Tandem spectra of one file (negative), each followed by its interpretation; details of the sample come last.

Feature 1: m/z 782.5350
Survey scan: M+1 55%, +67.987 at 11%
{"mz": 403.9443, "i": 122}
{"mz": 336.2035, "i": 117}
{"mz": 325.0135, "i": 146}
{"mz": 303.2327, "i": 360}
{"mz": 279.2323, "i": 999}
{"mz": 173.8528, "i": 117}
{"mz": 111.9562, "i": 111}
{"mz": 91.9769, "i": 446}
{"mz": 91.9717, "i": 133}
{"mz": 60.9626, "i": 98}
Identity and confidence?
Fragment formulas: 303.2327 C20H31O2-, 279.2323 C18H31O2-. Ion formula probably C43H77NO9P-. tR 589 s. Collision energy 27.5.

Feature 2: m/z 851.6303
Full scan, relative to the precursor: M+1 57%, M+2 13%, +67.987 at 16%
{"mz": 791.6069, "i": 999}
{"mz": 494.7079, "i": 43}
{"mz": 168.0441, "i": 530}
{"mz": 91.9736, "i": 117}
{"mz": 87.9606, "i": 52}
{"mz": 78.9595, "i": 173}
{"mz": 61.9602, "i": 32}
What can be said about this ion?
Main product ions: 791.6069 C46H84N2O6P-, 168.0441 C4H11NO4P-, 78.9595 O3P-. Tentatively the lipid SM 42:5;O2 (C47H87N2O6P, [M+HCOO]-). tR 595 s. Collision energy 27.5.

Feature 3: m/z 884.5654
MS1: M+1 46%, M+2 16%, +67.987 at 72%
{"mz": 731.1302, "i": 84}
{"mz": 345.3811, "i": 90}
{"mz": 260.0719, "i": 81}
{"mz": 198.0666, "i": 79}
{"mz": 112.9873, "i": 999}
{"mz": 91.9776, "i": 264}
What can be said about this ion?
Tentatively the lipid PS 39:4 (C45H80NO10P, [M+CH3COO]-). tR 611 s. Collision energy 27.5.

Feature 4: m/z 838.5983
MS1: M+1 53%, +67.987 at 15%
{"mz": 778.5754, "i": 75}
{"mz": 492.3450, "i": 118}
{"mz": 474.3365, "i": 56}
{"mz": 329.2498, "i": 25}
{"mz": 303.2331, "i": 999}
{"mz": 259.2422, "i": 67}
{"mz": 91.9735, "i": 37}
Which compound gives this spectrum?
Assigned ions: 492.3450 C25H51NO6P-, 303.2331 C20H31O2-. C47H85NO9P-; most likely C46H84NO7P as [M+HCOO]-. No structure assigned. Likely class: Glycerophospholipids. tR 611 s. Collision energy 27.5.

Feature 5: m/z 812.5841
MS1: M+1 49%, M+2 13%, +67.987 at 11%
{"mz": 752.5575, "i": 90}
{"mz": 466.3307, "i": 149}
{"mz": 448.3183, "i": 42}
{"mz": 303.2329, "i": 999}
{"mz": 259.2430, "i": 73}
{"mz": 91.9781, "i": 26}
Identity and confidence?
Peaks explained: 752.5575 C43H79NO7P-, 466.3307 C23H49NO6P-, 303.2329 C20H31O2-, 259.2430 C19H31-. Tentatively the lipid PC O-36:4 (C44H82NO7P, [M+HCOO]-). tR 611 s. Collision energy 27.5.

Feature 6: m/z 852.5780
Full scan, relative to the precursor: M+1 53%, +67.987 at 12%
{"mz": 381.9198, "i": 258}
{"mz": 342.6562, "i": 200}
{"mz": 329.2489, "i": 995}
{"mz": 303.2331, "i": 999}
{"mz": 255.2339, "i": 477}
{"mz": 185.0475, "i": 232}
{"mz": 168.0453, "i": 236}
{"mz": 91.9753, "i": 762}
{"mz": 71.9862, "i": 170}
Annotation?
Tentatively the lipid PC 38:5 (C46H82NO8P, [M+HCOO]-). A better scan would help confirm this. tR 612 s. Collision energy 27.5.

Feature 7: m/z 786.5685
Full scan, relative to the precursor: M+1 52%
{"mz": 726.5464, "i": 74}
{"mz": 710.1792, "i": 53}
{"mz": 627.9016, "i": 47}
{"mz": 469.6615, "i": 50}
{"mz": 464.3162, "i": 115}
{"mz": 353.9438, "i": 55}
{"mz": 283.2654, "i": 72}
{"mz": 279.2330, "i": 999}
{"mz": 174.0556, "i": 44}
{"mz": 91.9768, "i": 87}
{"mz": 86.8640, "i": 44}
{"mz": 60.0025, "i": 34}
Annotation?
Fragments: 726.5464 C41H77NO7P-, 464.3162 C23H47NO6P-, 283.2654 C18H35O2-, 279.2330 C18H31O2-. Tentatively the lipid PC O-34:3 (C42H80NO7P, [M+HCOO]-). tR 608 s. Collision energy 27.5.

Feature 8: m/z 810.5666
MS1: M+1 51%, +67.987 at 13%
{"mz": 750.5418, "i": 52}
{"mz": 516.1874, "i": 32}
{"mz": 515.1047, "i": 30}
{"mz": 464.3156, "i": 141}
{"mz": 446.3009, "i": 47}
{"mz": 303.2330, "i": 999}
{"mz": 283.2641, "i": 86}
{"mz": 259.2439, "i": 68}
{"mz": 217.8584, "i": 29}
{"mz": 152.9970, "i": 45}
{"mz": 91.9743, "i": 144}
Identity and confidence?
Fragments: 464.3156 C23H47NO6P-, 303.2330 C20H31O2-, 283.2641 C18H35O2-, 259.2439 C19H31-. Tentatively the lipid PC O-36:5 (C44H80NO7P, [M+HCOO]-). tR 589 s. Collision energy 27.5.

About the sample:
Instrument: Thermo Q Exactive Orbitrap
Study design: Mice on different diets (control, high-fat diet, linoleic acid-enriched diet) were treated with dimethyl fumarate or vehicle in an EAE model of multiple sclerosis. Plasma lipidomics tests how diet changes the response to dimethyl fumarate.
Run type: pooled QC
Sample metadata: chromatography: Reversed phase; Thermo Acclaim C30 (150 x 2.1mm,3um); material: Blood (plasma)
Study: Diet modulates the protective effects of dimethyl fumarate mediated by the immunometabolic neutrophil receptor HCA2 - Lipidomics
